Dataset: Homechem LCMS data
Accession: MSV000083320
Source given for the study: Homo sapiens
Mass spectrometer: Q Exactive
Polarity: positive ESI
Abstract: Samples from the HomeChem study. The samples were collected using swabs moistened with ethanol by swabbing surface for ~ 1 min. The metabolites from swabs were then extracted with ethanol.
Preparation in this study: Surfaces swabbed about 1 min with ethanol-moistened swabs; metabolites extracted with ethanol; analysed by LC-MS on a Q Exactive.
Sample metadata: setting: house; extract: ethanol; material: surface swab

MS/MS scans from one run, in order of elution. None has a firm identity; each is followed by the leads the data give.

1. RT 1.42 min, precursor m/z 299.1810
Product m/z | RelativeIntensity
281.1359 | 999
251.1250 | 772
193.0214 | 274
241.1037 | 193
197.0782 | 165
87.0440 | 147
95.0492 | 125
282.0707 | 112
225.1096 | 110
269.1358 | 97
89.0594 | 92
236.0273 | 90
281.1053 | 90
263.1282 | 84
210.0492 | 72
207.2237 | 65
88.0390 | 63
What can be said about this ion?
Ion formula C11H27N2O7+; adduct and structure open. This ion alone may not settle the call.

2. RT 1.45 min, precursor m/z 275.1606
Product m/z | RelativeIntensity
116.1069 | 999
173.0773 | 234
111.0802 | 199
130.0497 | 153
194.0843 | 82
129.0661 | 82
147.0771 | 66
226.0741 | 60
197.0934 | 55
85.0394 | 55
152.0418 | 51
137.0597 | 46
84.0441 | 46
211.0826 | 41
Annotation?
Ion formula probably C12H23N2O5+. A better scan would help confirm this. Estimated probability 0.66.
Annotated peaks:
  84.0441 C4H6NO+ loss of C8H17NO4
  85.0394 C3H5N2O+ loss of C9H18O4
  111.0802 C7H11O+ loss of C5H12N2O4
  116.1069 C6H14NO+ loss of C6H9NO4
  129.0661 C5H9N2O2+ loss of C7H14O3
  130.0497 C5H8NO3+ loss of C7H15NO2
  137.0597 C8H9O2+ loss of C4H14N2O3
  147.0771 C5H11N2O3+ loss of C7H12O2

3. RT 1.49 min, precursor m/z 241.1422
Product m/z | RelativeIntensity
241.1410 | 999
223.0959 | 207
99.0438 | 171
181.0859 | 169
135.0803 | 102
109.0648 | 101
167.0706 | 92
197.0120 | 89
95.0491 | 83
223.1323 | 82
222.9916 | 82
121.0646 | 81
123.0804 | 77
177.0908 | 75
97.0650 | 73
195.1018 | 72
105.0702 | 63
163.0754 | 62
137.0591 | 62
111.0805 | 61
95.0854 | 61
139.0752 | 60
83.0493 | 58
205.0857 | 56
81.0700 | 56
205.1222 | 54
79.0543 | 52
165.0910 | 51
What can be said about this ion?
Neutral losses: H2O to 223.1323, 2 H2O to 205.1222, C6H10O4 to 95.0854. Small ions: 167.0706 C9H11O3+, 135.0803 C9H11O+, 123.0804 C8H11O+, 121.0646 C8H9O+, 111.0805 C7H11O+, 109.0648 C7H9O+, 105.0702 C8H9+, 99.0438 C5H7O2+, 97.0650 C6H9O+, 95.0854 C7H11+, 95.0491 C6H7O+, 83.0493 C5H7O+, 81.0700 C6H9+, 79.0543 C6H7+. No formula scored well. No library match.

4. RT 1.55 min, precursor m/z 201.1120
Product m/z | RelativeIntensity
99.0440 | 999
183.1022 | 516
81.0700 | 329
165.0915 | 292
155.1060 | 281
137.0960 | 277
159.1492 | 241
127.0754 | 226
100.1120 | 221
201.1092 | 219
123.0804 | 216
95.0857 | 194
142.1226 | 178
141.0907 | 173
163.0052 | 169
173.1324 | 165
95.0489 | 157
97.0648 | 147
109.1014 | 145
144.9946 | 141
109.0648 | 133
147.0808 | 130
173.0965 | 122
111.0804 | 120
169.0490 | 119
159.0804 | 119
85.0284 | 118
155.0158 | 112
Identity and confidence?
C10H17O4+; most likely C10H16O4 as [M+H]+. No structure assigned. Estimated probability 0.86.
Possible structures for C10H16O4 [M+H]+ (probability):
  6,9-dioxo-decanoic acid, CC(=O)CCC(=O)CCCCC(=O)O: 30%
  none of these: 70%
Annotated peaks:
  81.0700 C6H9+ loss of C4H8O4
  85.0284 C4H5O2+ loss of C6H12O2
  95.0489 C6H7O+ loss of C4H10O3
  95.0857 C7H11+ loss of C3H6O4
  97.0648 C6H9O+ loss of C4H8O3
  99.0440 C5H7O2+ loss of C5H10O2
  109.0648 C7H9O+ loss of C3H8O3
  109.1014 C8H13+ loss of C2H4O4
  111.0804 C7H11O+ loss of C3H6O3
  123.0804 C8H11O+ loss of C2H6O3
  127.0754 C7H11O2+ loss of C3H6O2
  137.0960 C9H13O+ loss of CH2O2 + H2O
  141.0907 C8H13O2+ loss of C2H4O2
  147.0808 C10H11O+ loss of 3 H2O
  155.1060 C9H15O2+ loss of CH2O2
  165.0915 C10H13O2+ loss of 2 H2O
  183.1022 C10H15O3+ loss of H2O

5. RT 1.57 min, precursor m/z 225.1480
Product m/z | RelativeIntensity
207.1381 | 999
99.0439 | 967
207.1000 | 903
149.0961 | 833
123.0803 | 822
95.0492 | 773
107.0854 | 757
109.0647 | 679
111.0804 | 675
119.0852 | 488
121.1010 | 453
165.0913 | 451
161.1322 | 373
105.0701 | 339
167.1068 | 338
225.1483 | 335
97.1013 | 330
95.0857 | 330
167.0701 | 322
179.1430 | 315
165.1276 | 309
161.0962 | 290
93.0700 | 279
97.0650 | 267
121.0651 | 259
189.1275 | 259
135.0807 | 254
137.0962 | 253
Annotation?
C13H21O3+; most likely C13H20O3 as [M+H]+. No structure assigned. Estimated probability 0.75.
Annotated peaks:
  93.0700 C7H9+ loss of C6H12O3
  95.0492 C6H7O+ loss of C7H14O2
  95.0857 C7H11+ loss of C6H10O3
  97.0650 C6H9O+ loss of C7H12O2
  97.1013 C7H13+ loss of C6H8O3
  99.0439 C5H7O2+ loss of C8H14O
  105.0701 C8H9+ loss of C5H12O3
  107.0854 C8H11+ loss of C5H10O3
  109.0647 C7H9O+ loss of C6H12O2
  111.0804 C7H11O+ loss of C6H10O2
  119.0852 C9H11+ loss of C4H10O3
  121.0651 C8H9O+ loss of C5H12O2
  121.1010 C9H13+ loss of C4H8O3
  123.0803 C8H11O+ loss of C5H10O2
  135.0807 C9H11O+ loss of C4H10O2
  137.0962 C9H13O+ loss of C4H8O2
  149.0961 C10H13O+ loss of C3H8O2
  161.0962 C11H13O+ loss of C2H8O2
  161.1322 C12H17+ loss of CH2O2 + H2O
  165.0913 C10H13O2+ loss of C3H8O
  165.1276 C11H17O+ loss of C2H4O2
  167.0701 C9H11O3+ loss of C4H10
  167.1068 C10H15O2+ loss of C3H6O
  179.1430 C12H19O+ loss of CH2O2
  189.1275 C13H17O+ loss of 2 H2O
  207.1381 C13H19O2+ loss of H2O
  225.1483 C13H21O3+ (precursor)

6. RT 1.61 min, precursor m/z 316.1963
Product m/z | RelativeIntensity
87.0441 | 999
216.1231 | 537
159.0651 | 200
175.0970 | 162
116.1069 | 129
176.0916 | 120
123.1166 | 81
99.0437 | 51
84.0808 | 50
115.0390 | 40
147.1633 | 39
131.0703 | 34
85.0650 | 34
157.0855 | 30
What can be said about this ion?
Small ions: 116.1069 C6H14NO+, 99.0437 C5H7O2+, 87.0441 C4H7O2+, 84.0808 C5H10N+. No formula scored well. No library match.

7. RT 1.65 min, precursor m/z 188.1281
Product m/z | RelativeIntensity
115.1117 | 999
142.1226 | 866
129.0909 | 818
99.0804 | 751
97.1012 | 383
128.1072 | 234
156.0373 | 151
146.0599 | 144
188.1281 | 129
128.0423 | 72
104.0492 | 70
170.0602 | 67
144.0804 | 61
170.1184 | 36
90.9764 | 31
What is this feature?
[M+H]+ of C9H17NO3; best candidate, uncertain: 2-amino-4-oxononanoic acid, CCCCCC(=O)CC(N)C(=O)O. Class: Carboxylic acids and derivatives. Estimated probability 0.52.
Possible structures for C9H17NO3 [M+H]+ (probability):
  2-amino-4-oxononanoic acid, CCCCCC(=O)CC(N)C(=O)O: 52%
  none of these: 48%
Annotated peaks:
  97.1012 C7H13+ loss of C2H5NO3
  99.0804 C6H11O+ loss of C3H7NO2
  104.0492 C7H6N+ loss of C2H12O3
  115.1117 C7H15O+ loss of C2H3NO2
  128.1072 C7H14NO+ loss of C2H4O2
  129.0909 C7H13O2+ loss of C2H5NO
  142.1226 C8H16NO+ loss of CH2O2
  188.1281 C9H18NO3+ (precursor)

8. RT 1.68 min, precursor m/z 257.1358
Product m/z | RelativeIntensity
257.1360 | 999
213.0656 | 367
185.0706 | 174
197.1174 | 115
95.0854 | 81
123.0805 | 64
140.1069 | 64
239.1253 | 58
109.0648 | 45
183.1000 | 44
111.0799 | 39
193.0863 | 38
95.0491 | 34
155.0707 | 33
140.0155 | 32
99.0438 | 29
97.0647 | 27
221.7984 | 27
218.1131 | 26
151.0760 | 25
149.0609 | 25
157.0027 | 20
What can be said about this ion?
Ion formula probably C11H22NaO5+. A better scan would help confirm this.

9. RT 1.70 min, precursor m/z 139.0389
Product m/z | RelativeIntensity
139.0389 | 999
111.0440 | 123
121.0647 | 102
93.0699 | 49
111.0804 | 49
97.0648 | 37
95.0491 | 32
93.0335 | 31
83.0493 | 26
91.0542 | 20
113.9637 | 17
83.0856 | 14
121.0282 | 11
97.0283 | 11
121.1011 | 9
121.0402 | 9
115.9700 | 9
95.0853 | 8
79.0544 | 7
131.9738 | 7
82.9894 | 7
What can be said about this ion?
Ion formula C7H7O3+; adduct and structure open.

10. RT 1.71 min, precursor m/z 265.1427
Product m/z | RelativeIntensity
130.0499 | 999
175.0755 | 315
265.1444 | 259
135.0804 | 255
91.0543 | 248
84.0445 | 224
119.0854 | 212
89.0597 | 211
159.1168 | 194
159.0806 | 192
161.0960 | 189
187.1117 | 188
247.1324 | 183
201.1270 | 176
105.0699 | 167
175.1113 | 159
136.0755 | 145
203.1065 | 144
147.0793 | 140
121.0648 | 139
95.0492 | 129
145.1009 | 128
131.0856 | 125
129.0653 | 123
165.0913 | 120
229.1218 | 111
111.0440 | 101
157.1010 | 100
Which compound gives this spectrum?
C15H21O4+; most likely C15H20O4 as [M+H]+. No structure assigned. Estimated probability 0.76.
Annotated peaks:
  91.0543 C7H7+ loss of C8H14O4
  95.0492 C6H7O+ loss of C9H14O3
  105.0699 C8H9+ loss of C7H12O4
  111.0440 C6H7O2+ loss of C9H14O2
  119.0854 C9H11+ loss of C6H10O4
  121.0648 C8H9O+ loss of C7H12O3
  131.0856 C10H11+ loss of C5H10O4
  135.0804 C9H11O+ loss of C6H10O3
  145.1009 C11H13+ loss of C4H8O4
  157.1010 C12H13+ loss of C3H8O4
  159.0806 C11H11O+ loss of C4H10O3
  159.1168 C12H15+ loss of C3H6O4
  161.0960 C11H13O+ loss of C4H8O3
  165.0913 C10H13O2+ loss of C5H8O2
  175.0755 C11H11O2+ loss of C4H10O2
  175.1113 C12H15O+ loss of C3H6O3
  187.1117 C13H15O+ loss of C2H6O3
  201.1270 C14H17O+ loss of CH2O2 + H2O
  203.1065 C13H15O2+ loss of C2H6O2
  229.1218 C15H17O2+ loss of 2 H2O
  247.1324 C15H19O3+ loss of H2O
  265.1444 C15H21O4+ (precursor)

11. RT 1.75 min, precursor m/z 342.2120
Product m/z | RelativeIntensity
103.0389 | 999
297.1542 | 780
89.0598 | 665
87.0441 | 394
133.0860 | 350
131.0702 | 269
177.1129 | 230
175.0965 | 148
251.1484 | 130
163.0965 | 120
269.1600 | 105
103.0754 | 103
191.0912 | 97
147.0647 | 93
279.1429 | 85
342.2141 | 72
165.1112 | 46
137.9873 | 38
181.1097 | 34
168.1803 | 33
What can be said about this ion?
Tentatively CCOC(=O)COCCOCCOCCOCCOCCO or a related isomer (C14H28O8, [M+NH4]+). Estimated probability 0.51.
Possible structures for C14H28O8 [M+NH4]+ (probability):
  CCOC(=O)COCCOCCOCCOCCOCCO: 42%
  none of these: 58%
Annotated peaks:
  87.0441 C4H7O2+
  89.0598 C4H9O2+
  103.0389 C4H7O3+
  103.0754 C5H11O2+
  131.0702 C6H11O3+
  133.0860 C6H13O3+
  147.0647 C6H11O4+ loss of C8H21NO4
  163.0965 C7H15O4+ loss of C7H17NO4
  165.1112 C7H17O4+ loss of C7H15NO4
  175.0965 C8H15O4+ loss of C6H17NO4
  177.1129 C8H17O4+ loss of C6H15NO4
  251.1484 C11H23O6+ loss of C3H9NO2
  269.1600 C11H25O7+ loss of C3H7NO
  279.1429 C12H23O7+ loss of C2H9NO
  297.1542 C12H25O8+ loss of C2H7N
  342.2141 C14H32NO8+ (precursor)

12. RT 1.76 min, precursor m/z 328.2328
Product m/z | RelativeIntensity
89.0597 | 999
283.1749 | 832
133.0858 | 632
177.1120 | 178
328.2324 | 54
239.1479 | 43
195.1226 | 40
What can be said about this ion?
[M+NH4]+ of C14H30O7; best candidate, uncertain: CCOCCOCCOCCOCCOCCOCCO. Estimated probability 0.63.
Possible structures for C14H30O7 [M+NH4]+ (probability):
  CCOCCOCCOCCOCCOCCOCCO: 63%
  none of these: 37%
Annotated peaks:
  89.0597 C4H9O2+
  133.0858 C6H13O3+ loss of C8H21NO4
  177.1120 C8H17O4+ loss of C6H17NO3
  239.1479 C10H23O6+ loss of C4H11NO
  283.1749 C12H27O7+ loss of C2H7N
  328.2324 C14H34NO7+ (precursor)

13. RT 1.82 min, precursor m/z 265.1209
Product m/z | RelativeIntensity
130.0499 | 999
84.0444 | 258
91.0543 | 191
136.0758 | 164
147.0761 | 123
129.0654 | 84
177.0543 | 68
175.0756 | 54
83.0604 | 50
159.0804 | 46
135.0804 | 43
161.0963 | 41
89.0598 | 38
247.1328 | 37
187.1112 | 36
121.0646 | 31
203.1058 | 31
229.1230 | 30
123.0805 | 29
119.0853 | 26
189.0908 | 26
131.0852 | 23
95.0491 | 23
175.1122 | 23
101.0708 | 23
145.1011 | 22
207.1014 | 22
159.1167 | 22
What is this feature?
Candidate ion formulas, none certain: C10H21N2O4S+ 0.71. Top candidate: [M+H]+ of C10H20N2O4S. If C10H21N2O4S+: main product ions: 147.0761 C5H11N2O3+, 136.0758 C8H10NO+, 135.0804 C9H11O+, 130.0499 C5H8NO3+, 129.0654 C5H9N2O2+, 91.0543 C7H7+, 84.0444 C4H6NO+, 83.0604 C4H7N2+. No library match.

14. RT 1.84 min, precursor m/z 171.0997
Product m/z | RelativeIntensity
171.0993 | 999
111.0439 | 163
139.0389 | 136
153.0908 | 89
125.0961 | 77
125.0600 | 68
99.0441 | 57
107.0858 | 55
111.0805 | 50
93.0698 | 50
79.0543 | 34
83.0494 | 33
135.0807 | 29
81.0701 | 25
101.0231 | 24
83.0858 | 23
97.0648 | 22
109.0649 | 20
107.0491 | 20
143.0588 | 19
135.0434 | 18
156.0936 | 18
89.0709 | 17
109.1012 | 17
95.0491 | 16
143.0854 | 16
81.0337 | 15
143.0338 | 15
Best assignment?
Small ions: 125.0961 C8H13O+, 125.0600 C7H9O2+, 111.0805 C7H11O+, 111.0439 C6H7O2+, 109.1012 C8H13+, 101.0231 C4H5O3+, 99.0441 C5H7O2+, 97.0648 C6H9O+, 95.0491 C6H7O+, 93.0698 C7H9+, 79.0543 C6H7+. No formula scored well. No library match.

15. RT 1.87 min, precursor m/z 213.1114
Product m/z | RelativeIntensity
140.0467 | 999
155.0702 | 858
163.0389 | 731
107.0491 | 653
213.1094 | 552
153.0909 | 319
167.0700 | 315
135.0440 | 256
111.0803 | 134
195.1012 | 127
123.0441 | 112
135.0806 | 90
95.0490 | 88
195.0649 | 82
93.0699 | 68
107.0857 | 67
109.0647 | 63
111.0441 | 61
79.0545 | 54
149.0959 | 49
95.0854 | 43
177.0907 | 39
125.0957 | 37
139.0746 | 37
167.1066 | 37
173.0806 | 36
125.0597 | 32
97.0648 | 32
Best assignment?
Neutral losses: H2O to 195.1012, C2H6O to 167.0700, C2H4O2 to 153.0909. Small ions: 155.0702 C8H11O3+, 135.0806 C9H11O+, 123.0441 C7H7O2+, 111.0803 C7H11O+, 111.0441 C6H7O2+, 109.0647 C7H9O+, 107.0857 C8H11+, 107.0491 C7H7O+, 95.0490 C6H7O+, 93.0699 C7H9+, 79.0545 C6H7+. No formula scored well. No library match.
